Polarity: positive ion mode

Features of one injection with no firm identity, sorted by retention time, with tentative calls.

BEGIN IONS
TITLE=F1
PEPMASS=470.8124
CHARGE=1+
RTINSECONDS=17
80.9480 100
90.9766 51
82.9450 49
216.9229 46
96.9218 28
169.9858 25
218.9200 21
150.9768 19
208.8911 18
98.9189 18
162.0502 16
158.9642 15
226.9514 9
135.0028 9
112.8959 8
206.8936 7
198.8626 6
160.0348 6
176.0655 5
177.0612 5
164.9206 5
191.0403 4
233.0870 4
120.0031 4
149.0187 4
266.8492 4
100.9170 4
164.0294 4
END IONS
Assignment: Likely inorganic or metal-containing ion.

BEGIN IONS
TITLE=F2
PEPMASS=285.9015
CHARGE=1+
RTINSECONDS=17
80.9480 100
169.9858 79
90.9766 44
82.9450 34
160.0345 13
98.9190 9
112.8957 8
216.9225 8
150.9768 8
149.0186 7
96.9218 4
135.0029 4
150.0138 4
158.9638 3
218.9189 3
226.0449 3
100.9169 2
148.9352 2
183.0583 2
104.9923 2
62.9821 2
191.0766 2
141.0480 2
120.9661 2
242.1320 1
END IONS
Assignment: Likely inorganic or metal-containing ion.

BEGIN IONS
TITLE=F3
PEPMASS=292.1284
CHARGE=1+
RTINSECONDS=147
260.1025 100 C13H14N3O3+ (loss of CH4O)
150.0914 86 C9H12NO+
292.1283 25 precursor
87.0554 24 C3H7N2O+
232.9281 17
250.9394 9
115.0500 8 C4H7N2O2+
229.0410 7
71.0607 5 C3H7N2+
140.0679 5
84.9599 5
145.8225 4
208.9075 4
165.8808 4
118.0642 4
END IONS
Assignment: Ion formula probably C14H18N3O4+. Another ion of the same compound would help confirm this.

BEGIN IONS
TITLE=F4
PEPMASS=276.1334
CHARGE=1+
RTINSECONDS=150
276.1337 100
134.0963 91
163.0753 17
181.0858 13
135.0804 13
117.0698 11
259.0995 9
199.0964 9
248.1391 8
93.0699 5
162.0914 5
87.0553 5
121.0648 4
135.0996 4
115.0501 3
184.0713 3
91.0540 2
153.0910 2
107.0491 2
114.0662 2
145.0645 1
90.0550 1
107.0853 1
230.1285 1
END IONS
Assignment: Formula candidates: C14H18N3O3+ 0.54. If right, neutral C14H17N3O3, [M+H]+. If C14H18N3O3+: main product ions: 248.1391 C13H18N3O2+, 181.0858 C10H13O3+, 163.0753 C10H11O2+, 162.0914 C10H12NO+, 135.0804 C9H11O+, 134.0963 C9H12N+, 121.0648 C8H9O+, 117.0698 C9H9+, 93.0699 C7H9+, 87.0553 C3H7N2O+.

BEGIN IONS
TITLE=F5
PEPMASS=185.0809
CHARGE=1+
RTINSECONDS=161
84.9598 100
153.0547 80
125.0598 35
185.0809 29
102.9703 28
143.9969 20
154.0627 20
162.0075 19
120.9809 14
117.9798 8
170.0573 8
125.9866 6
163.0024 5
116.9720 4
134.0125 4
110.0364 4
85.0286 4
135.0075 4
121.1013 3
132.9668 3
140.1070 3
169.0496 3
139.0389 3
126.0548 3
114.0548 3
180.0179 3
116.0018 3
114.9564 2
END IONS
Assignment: Ion C9H13O4+, likely [M+H]+ of C9H12O4; structure open. Much of the strong signal is not assigned to this ion.

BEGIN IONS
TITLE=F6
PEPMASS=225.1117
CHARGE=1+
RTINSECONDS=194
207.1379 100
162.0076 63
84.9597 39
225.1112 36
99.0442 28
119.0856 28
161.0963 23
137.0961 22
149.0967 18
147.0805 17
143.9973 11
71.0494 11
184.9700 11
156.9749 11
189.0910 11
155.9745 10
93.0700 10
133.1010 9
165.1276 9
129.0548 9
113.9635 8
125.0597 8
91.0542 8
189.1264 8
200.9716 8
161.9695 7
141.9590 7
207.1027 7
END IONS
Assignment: Ion C12H17O4+, likely [M+H]+ of C12H16O4; structure open. Much of the strong signal is not assigned to this ion.

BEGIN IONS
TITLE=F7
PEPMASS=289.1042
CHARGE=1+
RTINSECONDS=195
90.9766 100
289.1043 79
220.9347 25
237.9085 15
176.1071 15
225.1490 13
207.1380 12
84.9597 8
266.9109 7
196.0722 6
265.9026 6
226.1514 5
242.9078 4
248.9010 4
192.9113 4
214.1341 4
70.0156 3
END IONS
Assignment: Ion formula C14H18NaO5+; adduct and structure open. Another ion of the same compound would help confirm this. Much of the strong signal is not assigned to this ion.

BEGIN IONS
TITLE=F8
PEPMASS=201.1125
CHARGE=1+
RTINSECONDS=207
119.0854 100 C9H11+ (loss of CH6O4)
137.0961 81 C9H13O+ (loss of CH2O2 + H2O)
128.9508 57
131.9742 53
146.9613 34
95.0856 28 C7H11+
109.1010 26 C8H13+ (loss of C2H4O4)
149.9855 25
165.0914 24 C10H13O2+ (loss of 2 H2O)
201.1126 24 precursor
147.0805 23 C10H11O+ (loss of 3 H2O)
55.9350 19
159.9690 17
135.9456 16
155.1067 15 C9H15O2+ (loss of CH2O2)
177.9564 15
177.9789 13
115.9792 9
88.9687 9
158.9611 8
91.0541 8 C7H7+
132.9693 8
101.0235 7 C4H5O3+
123.0809 7 C8H11O+ (loss of C2H6O3)
153.9561 7
112.1122 7
125.9616 6
67.0547 6 C5H7+
END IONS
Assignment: Ion C10H17O4+, likely [M+H]+ of C10H16O4; structure open.

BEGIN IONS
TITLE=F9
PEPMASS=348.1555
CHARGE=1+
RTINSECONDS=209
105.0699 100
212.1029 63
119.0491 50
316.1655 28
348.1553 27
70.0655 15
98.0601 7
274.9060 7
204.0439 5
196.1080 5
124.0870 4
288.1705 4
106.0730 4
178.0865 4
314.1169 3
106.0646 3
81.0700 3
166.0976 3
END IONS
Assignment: Formula candidates: C17H22N3O5+ 0.89. If right, neutral C17H21N3O5, [M+H]+. If C17H22N3O5+: peaks explained: 212.1029 C9H14N3O3+, 196.1080 C9H14N3O2+, 124.0870 C6H10N3+, 119.0491 C8H7O+, 105.0699 C8H9+, 98.0601 C5H8NO+, 70.0655 C4H8N+.

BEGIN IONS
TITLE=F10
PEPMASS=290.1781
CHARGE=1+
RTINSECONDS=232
77.0058 100 C2H5OS+
94.0321 100
90.9769 16
113.0000 11
166.0865 9
76.0219 7
140.0685 7
215.2189 6
159.0809 6 C11H11O+
188.0504 5
95.0860 5 C7H11+
248.9006 5
70.9354 4
71.0756 3
END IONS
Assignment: Ion formula probably C14H28NO3S+. The call may need more than this one scan.

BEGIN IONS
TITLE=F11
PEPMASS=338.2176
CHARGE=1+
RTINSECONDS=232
113.0597 100 C6H9O2+
214.9167 6
136.0001 5
81.1009 5
57.0714 5
END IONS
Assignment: Ion formula probably C15H32NO7+. This scan alone may not settle the call.

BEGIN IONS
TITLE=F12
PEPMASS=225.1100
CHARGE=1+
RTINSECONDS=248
165.0911 100 C10H13O2+ (loss of H5NaO2)
162.0075 42
84.9598 23
225.1108 15 precursor
143.9968 15
113.9638 9
121.0646 5 C8H9O+
81.0700 5 C6H9+
161.9700 5
137.0963 5 C9H13O+ (loss of CH5NaO3)
131.9745 5
109.1011 4 C8H13+
102.9702 4
85.0281 4 C4H5O2+
93.0699 4
156.9758 4
57.0703 3
155.9745 3
166.0939 3
179.1425 3
119.0853 3
117.9796 3
121.1012 3
134.0123 3
123.1169 3
160.9862 2
84.0328 2
71.0493 2
END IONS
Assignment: [M+Na]+ of C10H18O4; a weak lead is Sebacic acid, O=C(O)CCCCCCCCC(=O)O or something close to it. Another ion of the same compound would help confirm this.

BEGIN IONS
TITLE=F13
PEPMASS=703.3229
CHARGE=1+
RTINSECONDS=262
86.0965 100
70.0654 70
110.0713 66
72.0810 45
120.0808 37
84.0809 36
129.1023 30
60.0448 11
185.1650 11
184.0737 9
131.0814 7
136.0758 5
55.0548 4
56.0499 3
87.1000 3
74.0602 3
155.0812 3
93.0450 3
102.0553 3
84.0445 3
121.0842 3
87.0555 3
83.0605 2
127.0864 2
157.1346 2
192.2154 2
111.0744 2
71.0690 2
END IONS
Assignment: Fragments with one fitting formula: 131.0814 C5H11N2O2+, 129.1023 C6H13N2O+, 120.0808 C8H10N+, 110.0713 C5H8N3+, 86.0965 C5H12N+, 84.0809 C5H10N+, 72.0810 C4H10N+, 70.0654 C4H8N+, 60.0448 C2H6NO+. Often a marker: 120.0808 (phenylalanine immonium), 110.0713 (histidine immonium), 84.0809 (lysine or pipecolate immonium); isomers are possible. Formula candidates: C27H51N4O17+ 0.18.

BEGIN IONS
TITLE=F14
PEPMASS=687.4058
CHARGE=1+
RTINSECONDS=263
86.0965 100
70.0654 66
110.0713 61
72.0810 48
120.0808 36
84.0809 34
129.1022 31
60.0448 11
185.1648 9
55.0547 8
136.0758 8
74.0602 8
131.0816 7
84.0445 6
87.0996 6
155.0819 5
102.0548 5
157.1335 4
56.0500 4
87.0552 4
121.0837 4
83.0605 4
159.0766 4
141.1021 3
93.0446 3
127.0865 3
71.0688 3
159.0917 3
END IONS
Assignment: Fragments with one fitting formula: 136.0758 C8H10NO+, 131.0816 C5H11N2O2+, 129.1022 C6H13N2O+, 120.0808 C8H10N+, 110.0713 C5H8N3+, 86.0965 C5H12N+, 84.0809 C5H10N+, 84.0445 C4H6NO+, 74.0602 C3H8NO+, 72.0810 C4H10N+, 70.0654 C4H8N+, 60.0448 C2H6NO+, 55.0547 C4H7+. Often a marker: 120.0808 (phenylalanine immonium), 110.0713 (histidine immonium), 86.0965 (leucine or isoleucine immonium); isomers are possible.

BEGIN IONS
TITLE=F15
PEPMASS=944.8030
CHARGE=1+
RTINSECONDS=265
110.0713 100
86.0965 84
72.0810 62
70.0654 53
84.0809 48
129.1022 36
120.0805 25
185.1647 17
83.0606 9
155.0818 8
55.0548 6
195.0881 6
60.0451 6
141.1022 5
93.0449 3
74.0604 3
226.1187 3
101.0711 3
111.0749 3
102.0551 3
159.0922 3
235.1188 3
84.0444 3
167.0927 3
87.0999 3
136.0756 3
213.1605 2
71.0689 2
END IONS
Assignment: Fragments with one fitting formula: 155.0818 C7H11N2O2+, 141.1022 C7H13N2O+, 129.1022 C6H13N2O+, 120.0805 C8H10N+, 110.0713 C5H8N3+, 86.0965 C5H12N+, 84.0809 C5H10N+, 83.0606 C4H7N2+, 72.0810 C4H10N+, 70.0654 C4H8N+, 60.0451 C2H6NO+, 55.0548 C4H7+. Often a marker: 120.0805 (phenylalanine immonium), 110.0713 (histidine immonium), 86.0965 (leucine or isoleucine immonium); isomers are possible.

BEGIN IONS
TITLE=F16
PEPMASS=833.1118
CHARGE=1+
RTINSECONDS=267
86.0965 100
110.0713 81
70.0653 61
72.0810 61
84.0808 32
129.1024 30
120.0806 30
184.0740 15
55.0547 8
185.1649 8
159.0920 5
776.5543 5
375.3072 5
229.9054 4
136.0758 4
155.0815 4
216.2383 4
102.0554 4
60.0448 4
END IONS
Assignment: Fragments with one fitting formula: 159.0920 C10H11N2+, 129.1024 C6H13N2O+, 120.0806 C8H10N+, 110.0713 C5H8N3+, 86.0965 C5H12N+, 84.0808 C5H10N+, 72.0810 C4H10N+, 70.0653 C4H8N+, 55.0547 C4H7+. Often a marker: 120.0806 (phenylalanine immonium), 110.0713 (histidine immonium), 84.0808 (lysine or pipecolate immonium); isomers are possible.

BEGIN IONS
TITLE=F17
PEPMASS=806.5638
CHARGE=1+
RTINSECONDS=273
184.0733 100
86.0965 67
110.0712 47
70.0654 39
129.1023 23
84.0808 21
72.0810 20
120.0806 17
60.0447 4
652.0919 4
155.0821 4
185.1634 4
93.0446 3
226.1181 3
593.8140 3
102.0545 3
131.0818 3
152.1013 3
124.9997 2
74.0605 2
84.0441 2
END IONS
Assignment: Fragments with one fitting formula: 129.1023 C6H13N2O+, 120.0806 C8H10N+, 110.0712 C5H8N3+, 86.0965 C5H12N+, 84.0808 C5H10N+, 72.0810 C4H10N+, 70.0654 C4H8N+. Often a marker: 120.0806 (phenylalanine immonium), 110.0712 (histidine immonium), 84.0808 (lysine or pipecolate immonium); isomers are possible.

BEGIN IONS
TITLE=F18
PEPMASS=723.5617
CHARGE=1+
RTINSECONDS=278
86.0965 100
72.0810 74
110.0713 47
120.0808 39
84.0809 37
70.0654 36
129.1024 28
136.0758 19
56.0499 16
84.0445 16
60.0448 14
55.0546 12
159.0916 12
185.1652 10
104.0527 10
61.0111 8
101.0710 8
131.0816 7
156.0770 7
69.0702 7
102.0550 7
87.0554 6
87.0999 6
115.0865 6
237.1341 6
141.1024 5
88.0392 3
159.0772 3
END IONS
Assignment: Fragments with one fitting formula: 159.0916 C10H11N2+, 156.0770 C6H10N3O2+, 141.1024 C7H13N2O+, 136.0758 C8H10NO+, 131.0816 C5H11N2O2+, 129.1024 C6H13N2O+, 120.0808 C8H10N+, 115.0865 C5H11N2O+, 110.0713 C5H8N3+, 102.0550 C4H8NO2+, 101.0710 C4H9N2O+, 87.0554 C3H7N2O+, 86.0965 C5H12N+, 84.0809 C5H10N+, 84.0445 C4H6NO+, 72.0810 C4H10N+, 70.0654 C4H8N+, 69.0702 C5H9+, 60.0448 C2H6NO+, 56.0499 C3H6N+, 55.0546 C4H7+. Often a marker: 136.0758 (tyrosine immonium), 120.0808 (phenylalanine immonium), 110.0713 (histidine immonium); isomers are possible. Formula candidates: C40H75N4O7+ 0.14.

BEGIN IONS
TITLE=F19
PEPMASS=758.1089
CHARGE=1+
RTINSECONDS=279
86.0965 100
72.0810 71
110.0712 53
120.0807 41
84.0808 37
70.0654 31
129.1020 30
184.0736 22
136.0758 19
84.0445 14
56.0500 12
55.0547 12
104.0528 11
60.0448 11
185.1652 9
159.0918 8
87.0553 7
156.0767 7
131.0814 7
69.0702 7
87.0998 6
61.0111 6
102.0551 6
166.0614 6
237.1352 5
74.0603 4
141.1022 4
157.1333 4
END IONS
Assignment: Fragments with one fitting formula: 159.0918 C10H11N2+, 156.0767 C6H10N3O2+, 136.0758 C8H10NO+, 131.0814 C5H11N2O2+, 129.1020 C6H13N2O+, 120.0807 C8H10N+, 110.0712 C5H8N3+, 102.0551 C4H8NO2+, 87.0553 C3H7N2O+, 86.0965 C5H12N+, 84.0808 C5H10N+, 84.0445 C4H6NO+, 72.0810 C4H10N+, 70.0654 C4H8N+, 69.0702 C5H9+, 60.0448 C2H6NO+, 56.0500 C3H6N+, 55.0547 C4H7+. Often a marker: 136.0758 (tyrosine immonium), 120.0807 (phenylalanine immonium), 110.0712 (histidine immonium); isomers are possible.
